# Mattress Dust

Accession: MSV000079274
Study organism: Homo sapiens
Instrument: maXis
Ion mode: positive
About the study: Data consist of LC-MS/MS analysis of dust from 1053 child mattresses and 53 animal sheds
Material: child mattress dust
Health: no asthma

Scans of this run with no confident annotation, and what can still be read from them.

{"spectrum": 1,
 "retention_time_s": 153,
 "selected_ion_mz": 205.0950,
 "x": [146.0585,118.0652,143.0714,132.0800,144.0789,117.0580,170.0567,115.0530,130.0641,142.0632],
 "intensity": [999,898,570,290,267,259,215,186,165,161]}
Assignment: Likely Tryptophan, NC(Cc1c[nH]c2ccccc12)C(=O)O (C11H12N2O2, [M+H]+). Likely class: Indoles and derivatives.
Candidates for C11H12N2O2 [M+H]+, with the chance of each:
  Tryptophan, NC(Cc1c[nH]c2ccccc12)C(=O)O: 0.72
  not listed: 0.28
Annotated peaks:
  m/z 115.0530 C9H7+
  m/z 118.0652 C8H8N+
  m/z 130.0641 C9H8N+ indolylmethyl (quinolinium)
  m/z 132.0800 C9H10N+
  m/z 142.0632 C10H8N+
  m/z 144.0789 C10H10N+
  m/z 146.0585 C9H8NO+

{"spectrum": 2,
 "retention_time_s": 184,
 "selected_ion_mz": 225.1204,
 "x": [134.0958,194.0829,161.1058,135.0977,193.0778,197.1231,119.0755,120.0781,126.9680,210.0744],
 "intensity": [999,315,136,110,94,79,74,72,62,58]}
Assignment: Precursor loses CH2O2 + H2O to 161.1058.

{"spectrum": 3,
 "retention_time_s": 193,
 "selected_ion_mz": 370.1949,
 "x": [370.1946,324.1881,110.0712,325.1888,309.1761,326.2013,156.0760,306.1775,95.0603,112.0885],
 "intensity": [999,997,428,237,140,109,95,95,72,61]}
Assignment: Ion C17H28N3O6+, likely [M+H]+ of C17H27N3O6; structure open. Likely class: Carboxylic acids and derivatives.
Candidates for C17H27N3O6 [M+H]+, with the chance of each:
  O=C(O)CCCCCCCCC(O)C(=O)NC(Cc1cnc[nH]1)C(=O)O (in silico): 0.09
  O=C(O)CCCCCCCC(O)CC(=O)NC(Cc1cnc[nH]1)C(=O)O (in silico): 0.05
  not listed: 0.86
Annotated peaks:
  m/z 95.0603 C5H7N2+
  m/z 110.0712 C5H8N3+
  m/z 156.0760 C6H10N3O2+
  m/z 324.1881 C16H26N3O4+
  m/z 370.1946 C17H28N3O6+ precursor

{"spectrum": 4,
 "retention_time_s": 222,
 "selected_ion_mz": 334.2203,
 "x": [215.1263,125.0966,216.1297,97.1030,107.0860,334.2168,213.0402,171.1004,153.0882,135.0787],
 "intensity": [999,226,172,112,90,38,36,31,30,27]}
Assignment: Formula candidates: C16H32NO6+ (score 0.31, explains 61%). Low-mass fragments fit 107.0860 C8H11+, 97.1030 C7H13+.

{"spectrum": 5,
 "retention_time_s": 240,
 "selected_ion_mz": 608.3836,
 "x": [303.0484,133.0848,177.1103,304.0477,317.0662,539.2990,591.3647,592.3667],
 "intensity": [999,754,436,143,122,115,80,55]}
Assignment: Ion formula probably C26H58NO14+.

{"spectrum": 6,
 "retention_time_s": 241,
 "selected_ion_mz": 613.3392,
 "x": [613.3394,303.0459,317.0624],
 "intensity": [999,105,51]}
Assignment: Likely HO-PEG13-OH, OCCOCCOCCOCCOCCOCCOCCOCCOCCOCCOCCOCCOCCO (C26H54O14, [M+Na]+). Likely class: Organooxygen compounds. Another ion of the same compound would help confirm this.

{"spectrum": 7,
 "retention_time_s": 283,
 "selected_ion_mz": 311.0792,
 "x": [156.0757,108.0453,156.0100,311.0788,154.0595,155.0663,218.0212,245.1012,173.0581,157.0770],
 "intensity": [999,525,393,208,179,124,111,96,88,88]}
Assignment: Likely Sulfadimethoxine, COc1cc(NS(=O)(=O)c2ccc(N)cc2)nc(OC)n1 (C12H14N4O4S, [M+H]+). Likely class: Benzene and substituted derivatives.
Candidates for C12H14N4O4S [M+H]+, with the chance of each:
  Sulfadimethoxine, COc1cc(NS(=O)(=O)c2ccc(N)cc2)nc(OC)n1: 0.78
  sulphamoprine, COc1cc(OC)nc(NS(=O)(=O)c2ccc(N)cc2)n1: 0.09
  Sulfadoxine, COc1ncnc(NS(=O)(=O)c2ccc(N)cc2)c1OC: 0.05
  not listed: 0.08
Annotated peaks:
  m/z 108.0453 C6H6NO+
  m/z 154.0595 C6H8N3O2+
  m/z 156.0757 C6H10N3O2+
  m/z 245.1012 C12H13N4O2+
  m/z 311.0788 C12H15N4O4S+ precursor

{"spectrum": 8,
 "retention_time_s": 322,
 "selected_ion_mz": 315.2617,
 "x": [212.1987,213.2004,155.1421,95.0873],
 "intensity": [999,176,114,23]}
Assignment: [M+H]+ of C17H34N2O3; best candidate, uncertain: 2-[3-(decanoylamino)propyl-dimethylazaniumyl]acetate, CCCCCCCCCC(=O)NCCC[N+](C)(C)CC(=O)[O-].
Candidates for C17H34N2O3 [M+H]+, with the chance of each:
  2-[3-(decanoylamino)propyl-dimethylazaniumyl]acetate, CCCCCCCCCC(=O)NCCC[N+](C)(C)CC(=O)[O-]: 0.54
  not listed: 0.46
Annotated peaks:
  m/z 155.1421 C10H19O+
  m/z 212.1987 C13H26NO+

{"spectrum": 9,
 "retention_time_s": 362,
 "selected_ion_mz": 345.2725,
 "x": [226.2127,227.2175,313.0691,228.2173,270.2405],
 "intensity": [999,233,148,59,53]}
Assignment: Ion formula probably C18H37N2O4+. A better scan would help confirm this.

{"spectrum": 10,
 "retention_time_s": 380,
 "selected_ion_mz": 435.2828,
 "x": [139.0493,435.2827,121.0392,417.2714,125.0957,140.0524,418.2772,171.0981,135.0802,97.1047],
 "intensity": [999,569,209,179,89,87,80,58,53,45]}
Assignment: Ion C24H39N2O5+, likely [M+H]+ of C24H38N2O5; structure open.
Annotated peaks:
  m/z 121.0392 C6H5N2O+
  m/z 125.0957 C8H13O+
  m/z 135.0802 C9H11O+
  m/z 139.0493 C6H7N2O2+
  m/z 417.2714 C24H37N2O4+
  m/z 435.2827 C24H39N2O5+ precursor

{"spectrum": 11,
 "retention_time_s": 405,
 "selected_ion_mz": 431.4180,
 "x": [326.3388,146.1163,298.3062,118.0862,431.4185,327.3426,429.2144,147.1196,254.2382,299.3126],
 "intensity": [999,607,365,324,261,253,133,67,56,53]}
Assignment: Likely CCCCCCCCCCCCCCCCN(CCO)CCCN(CCO)CCO or a close isomer (C25H54N2O3, [M+H]+). Likely class: Organonitrogen compounds.
Candidates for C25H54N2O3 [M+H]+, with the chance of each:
  CCCCCCCCCCCCCCCCN(CCO)CCCN(CCO)CCO: 0.72
  not listed: 0.28
Annotated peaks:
  m/z 118.0862 C5H12NO2+
  m/z 146.1163 C7H16NO2+
  m/z 326.3388 C21H44NO+
  m/z 431.4185 C25H55N2O3+ precursor

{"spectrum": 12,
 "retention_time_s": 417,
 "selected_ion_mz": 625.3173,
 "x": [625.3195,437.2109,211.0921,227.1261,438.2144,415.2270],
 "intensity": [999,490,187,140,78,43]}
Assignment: Ion formula probably C30H50NaO12+.
Annotated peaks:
  m/z 211.0921 C9H16NaO4+
  m/z 415.2270 C19H36NaO8+
  m/z 437.2109 C21H34NaO8+
  m/z 625.3195 C30H50NaO12+ precursor

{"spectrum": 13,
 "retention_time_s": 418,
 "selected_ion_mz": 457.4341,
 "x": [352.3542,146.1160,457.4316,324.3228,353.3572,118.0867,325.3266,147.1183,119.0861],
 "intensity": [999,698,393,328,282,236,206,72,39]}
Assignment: [M+H]+ of C27H56N2O3; a weak lead is CCCCCCCCC=CCCCCCCCCN(CCO)CCCN(CCO)CCO or something close to it.
Candidates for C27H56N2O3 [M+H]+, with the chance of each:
  CCCCCCCCC=CCCCCCCCCN(CCO)CCCN(CCO)CCO: 0.65
  not listed: 0.35
Annotated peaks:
  m/z 118.0867 C5H12NO2+
  m/z 146.1160 C7H16NO2+
  m/z 324.3228 C21H42NO+
  m/z 352.3542 C23H46NO+
  m/z 457.4316 C27H57N2O3+ precursor

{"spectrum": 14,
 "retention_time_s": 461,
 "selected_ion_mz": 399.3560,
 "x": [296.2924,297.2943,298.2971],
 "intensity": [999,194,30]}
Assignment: Likely pendecamaine, CCCCCCCCCCCCCCCC(=O)NCCC[N+](C)(C)CC(=O)[O-] or a close isomer (C23H46N2O3, [M+H]+). Likely class: Carboxylic acids and derivatives.
Candidates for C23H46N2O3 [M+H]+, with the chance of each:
  pendecamaine, CCCCCCCCCCCCCCCC(=O)NCCC[N+](C)(C)CC(=O)[O-]: 0.80
  not listed: 0.20
Annotated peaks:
  m/z 296.2924 C19H38NO+

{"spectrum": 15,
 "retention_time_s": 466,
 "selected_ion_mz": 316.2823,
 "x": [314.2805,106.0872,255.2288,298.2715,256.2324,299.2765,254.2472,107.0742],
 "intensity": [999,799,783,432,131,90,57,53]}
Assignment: Composition C18H38NO3+; not identified further. Likely class: Fatty Acyls.
Annotated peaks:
  m/z 106.0872 C4H12NO2+
  m/z 254.2472 C16H32NO+
  m/z 255.2288 C16H31O2+
  m/z 298.2715 C18H36NO2+

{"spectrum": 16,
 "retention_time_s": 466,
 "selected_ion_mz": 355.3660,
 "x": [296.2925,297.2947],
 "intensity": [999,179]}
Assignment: Composition C22H47N2O+; not identified further.
Candidates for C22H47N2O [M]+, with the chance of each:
  3-(hexadecanoylamino)propyl-trimethylazanium, CCCCCCCCCCCCCCCC(=O)NCCC[N+](C)(C)C: 0.26
  2-[hexadecanoyl(methyl)amino]ethyl-trimethylazanium, CCCCCCCCCCCCCCCC(=O)N(C)CC[N+](C)(C)C: 0.04
  CCCCCCCCCCCCCCCNC(=O)CCC[N+](C)(C)C (in silico): 0.03
  not listed: 0.67
Annotated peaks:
  m/z 296.2925 C19H38NO+

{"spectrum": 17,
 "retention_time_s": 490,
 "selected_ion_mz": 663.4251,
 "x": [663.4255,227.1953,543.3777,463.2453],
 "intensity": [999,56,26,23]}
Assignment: Ion formula probably C32H64NaO12+. A better scan would help confirm this.

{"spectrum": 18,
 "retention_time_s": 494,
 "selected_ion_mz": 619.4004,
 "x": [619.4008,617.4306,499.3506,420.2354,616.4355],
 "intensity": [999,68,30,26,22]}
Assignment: Ion formula probably C30H60NaO11+. A better scan would help confirm this.

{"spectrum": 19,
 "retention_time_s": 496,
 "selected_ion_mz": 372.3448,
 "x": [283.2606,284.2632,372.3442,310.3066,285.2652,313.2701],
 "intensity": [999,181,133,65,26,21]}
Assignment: Ion formula probably C22H46NO3+.
Annotated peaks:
  m/z 283.2606 C18H35O2+
  m/z 310.3066 C20H40NO+
  m/z 372.3442 C22H46NO3+ precursor

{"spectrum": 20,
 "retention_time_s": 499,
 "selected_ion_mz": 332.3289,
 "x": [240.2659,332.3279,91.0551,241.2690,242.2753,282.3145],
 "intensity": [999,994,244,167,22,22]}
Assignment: [M]+ of C23H42N; a weak lead is dodecyl-[(4-ethylphenyl)methyl]-dimethylazanium, CCCCCCCCCCCC[N+](C)(C)Cc1ccc(CC)cc1 or something close to it. A better scan would help confirm this.
Candidates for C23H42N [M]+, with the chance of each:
  dodecyl-[(4-ethylphenyl)methyl]-dimethylazanium, CCCCCCCCCCCC[N+](C)(C)Cc1ccc(CC)cc1: 0.53
  not listed: 0.47
Annotated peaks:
  m/z 91.0551 C7H7+
  m/z 240.2659 C16H34N+
  m/z 332.3279 C23H42N+ precursor

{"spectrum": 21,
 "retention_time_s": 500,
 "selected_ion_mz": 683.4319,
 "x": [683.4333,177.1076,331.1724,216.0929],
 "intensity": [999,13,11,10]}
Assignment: Ion formula probably C37H63O11+. A better scan would help confirm this.

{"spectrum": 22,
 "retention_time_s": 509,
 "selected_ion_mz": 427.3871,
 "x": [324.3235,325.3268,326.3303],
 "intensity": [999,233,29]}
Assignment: [M+H]+ of C25H50N2O3; a weak lead is carboxymethyl-dimethyl-[3-(octadecanoylamino)propyl]azanium, CCCCCCCCCCCCCCCCCC(=O)NCCC[N+](C)(C)CC(=O)[O-] or something close to it.
Candidates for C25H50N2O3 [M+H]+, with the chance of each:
  carboxymethyl-dimethyl-[3-(octadecanoylamino)propyl]azanium, CCCCCCCCCCCCCCCCCC(=O)NCCC[N+](C)(C)CC(=O)[O-]: 0.69
  CC(C)CCCCCCCCCCCCCCC(=O)NCCC[N+](C)(C)CC(=O)[O-]: 0.06
  not listed: 0.25
Annotated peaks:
  m/z 324.3235 C21H42NO+

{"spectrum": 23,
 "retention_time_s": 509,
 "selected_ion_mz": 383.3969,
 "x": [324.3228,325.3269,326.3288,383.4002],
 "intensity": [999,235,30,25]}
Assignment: [M]+ of C24H51N2O; a weak lead is trimethyl-[3-(octadecanoylamino)propyl]azanium, CCCCCCCCCCCCCCCCCC(=O)NCCC[N+](C)(C)C or something close to it.
Candidates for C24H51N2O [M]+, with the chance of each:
  trimethyl-[3-(octadecanoylamino)propyl]azanium, CCCCCCCCCCCCCCCCCC(=O)NCCC[N+](C)(C)C: 0.42
  trimethyl-[2-[methyl(octadecanoyl)amino]ethyl]azanium, CCCCCCCCCCCCCCCCCC(=O)N(C)CC[N+](C)(C)C: 0.04
  not listed: 0.54
Annotated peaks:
  m/z 324.3228 C21H42NO+
  m/z 383.4002 C24H51N2O+ precursor

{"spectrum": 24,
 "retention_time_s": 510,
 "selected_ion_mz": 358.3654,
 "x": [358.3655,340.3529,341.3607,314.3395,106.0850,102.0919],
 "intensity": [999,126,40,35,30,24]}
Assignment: Composition C22H48NO2+; not identified further.

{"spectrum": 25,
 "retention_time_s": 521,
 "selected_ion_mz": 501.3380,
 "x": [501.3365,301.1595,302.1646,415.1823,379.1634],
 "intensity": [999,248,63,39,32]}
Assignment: Ion formula probably C25H50NaO8+. A better scan would help confirm this.
Candidates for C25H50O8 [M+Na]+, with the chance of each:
  CCCCCCCCCCCC(=O)OCCOCCOCCOCCOCCOCCOC: 0.17
  not listed: 0.83
Annotated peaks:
  m/z 301.1595 C13H26NaO6+
  m/z 501.3365 C25H50NaO8+ precursor

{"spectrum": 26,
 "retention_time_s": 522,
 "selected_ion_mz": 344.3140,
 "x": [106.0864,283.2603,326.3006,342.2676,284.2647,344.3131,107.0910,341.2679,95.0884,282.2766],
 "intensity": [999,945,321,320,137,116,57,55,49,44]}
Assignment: Likely N,N-bis(2-hydroxyethyl)hexadecanamide, CCCCCCCCCCCCCCCC(=O)N(CCO)CCO or a close isomer (C20H41NO3, [M+H]+). Likely class: Fatty Acyls. A better scan would help confirm this.
Candidates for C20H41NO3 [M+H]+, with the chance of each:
  N,N-bis(2-hydroxyethyl)hexadecanamide, CCCCCCCCCCCCCCCC(=O)N(CCO)CCO: 0.71
  not listed: 0.29
Annotated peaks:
  m/z 106.0864 C4H12NO2+
  m/z 282.2766 C18H36NO+
  m/z 283.2603 C18H35O2+
  m/z 344.3131 C20H42NO3+ precursor

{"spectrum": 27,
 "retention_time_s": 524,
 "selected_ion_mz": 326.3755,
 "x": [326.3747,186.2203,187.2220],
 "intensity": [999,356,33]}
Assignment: Didecyl-dimethylammonium, CCCCCCCCCC[N+](C)(C)CCCCCCCCCC or a close isomer (C22H48N, [M]+). Likely class: Organonitrogen compounds.
Candidates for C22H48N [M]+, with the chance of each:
  Didecyl-dimethylammonium, CCCCCCCCCC[N+](C)(C)CCCCCCCCCC: 0.96
  not listed: 0.04
Annotated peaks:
  m/z 186.2203 C12H28N+
  m/z 326.3747 C22H48N+ precursor

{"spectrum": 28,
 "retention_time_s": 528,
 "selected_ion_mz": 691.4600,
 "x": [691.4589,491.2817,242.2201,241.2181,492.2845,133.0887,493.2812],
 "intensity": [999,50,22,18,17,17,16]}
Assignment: [M+Na]+ of C34H68O12; a weak lead is CCCCCCCCCCCCCC(=O)OCCOCCOCCOCCOCCOCCOCCOCCOCCOCCO or something close to it. Likely class: Fatty Acyls. Another ion of the same compound would help confirm this.
Annotated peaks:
  m/z 241.2181 C15H29O2+
  m/z 491.2817 C22H44NaO10+
  m/z 691.4589 C34H68NaO12+ precursor

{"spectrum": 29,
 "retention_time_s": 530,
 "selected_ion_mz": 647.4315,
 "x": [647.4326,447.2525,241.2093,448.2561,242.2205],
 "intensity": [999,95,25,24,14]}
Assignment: [M+Na]+ of C32H64O11; a weak lead is CCCCCCCCCCCCCC(=O)OCCOCCOCCOCCOCCOCCOCCOCCOCCO or something close to it. Another ion of the same compound would help confirm this.
Annotated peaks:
  m/z 447.2525 C20H40NaO9+
  m/z 647.4326 C32H64NaO11+ precursor

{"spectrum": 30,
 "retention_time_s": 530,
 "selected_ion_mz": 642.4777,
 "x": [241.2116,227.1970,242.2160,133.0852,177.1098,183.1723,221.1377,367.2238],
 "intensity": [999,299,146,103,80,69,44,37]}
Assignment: Ion formula probably C32H68NO11+. A better scan would help confirm this. Much of the strong signal is not assigned to this ion.

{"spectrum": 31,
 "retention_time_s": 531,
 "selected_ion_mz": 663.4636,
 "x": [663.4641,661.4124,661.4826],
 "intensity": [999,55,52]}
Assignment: Ion formula probably C33H68NaO11+. Another ion of the same compound would help confirm this.

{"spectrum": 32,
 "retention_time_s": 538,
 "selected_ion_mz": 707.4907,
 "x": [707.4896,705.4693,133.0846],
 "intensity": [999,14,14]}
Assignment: Composition C35H72NaO12+; not identified further. Another ion of the same compound would help confirm this.

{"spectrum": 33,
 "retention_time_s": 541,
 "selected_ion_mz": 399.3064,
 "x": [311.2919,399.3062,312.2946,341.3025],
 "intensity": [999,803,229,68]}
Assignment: [M+Na]+ of C21H44O5; a weak lead is 2-[2-[2-(2-tridecan-7-yloxyethoxy)ethoxy]ethoxy]ethanol, CCCCCCC(CCCCCC)OCCOCCOCCOCCO or something close to it. Likely class: Organooxygen compounds. Another ion of the same compound would help confirm this.
Annotated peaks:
  m/z 311.2919 C20H39O2+
  m/z 341.3025 C21H41O3+
  m/z 399.3062 C21H44NaO5+ precursor

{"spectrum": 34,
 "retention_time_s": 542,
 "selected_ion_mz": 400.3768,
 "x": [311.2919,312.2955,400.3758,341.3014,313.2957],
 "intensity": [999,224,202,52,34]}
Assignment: [M]+ of C24H50NO3; a weak lead is 2-hydroxyethyl-dimethyl-(2-octadecanoyloxyethyl)azanium, CCCCCCCCCCCCCCCCCC(=O)OCC[N+](C)(C)CCO or something close to it.
Candidates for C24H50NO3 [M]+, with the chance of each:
  2-hydroxyethyl-dimethyl-(2-octadecanoyloxyethyl)azanium, CCCCCCCCCCCCCCCCCC(=O)OCC[N+](C)(C)CCO: 0.59
  not listed: 0.41
Annotated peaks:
  m/z 311.2919 C20H39O2+
  m/z 341.3014 C21H41O3+
  m/z 400.3758 C24H50NO3+ precursor
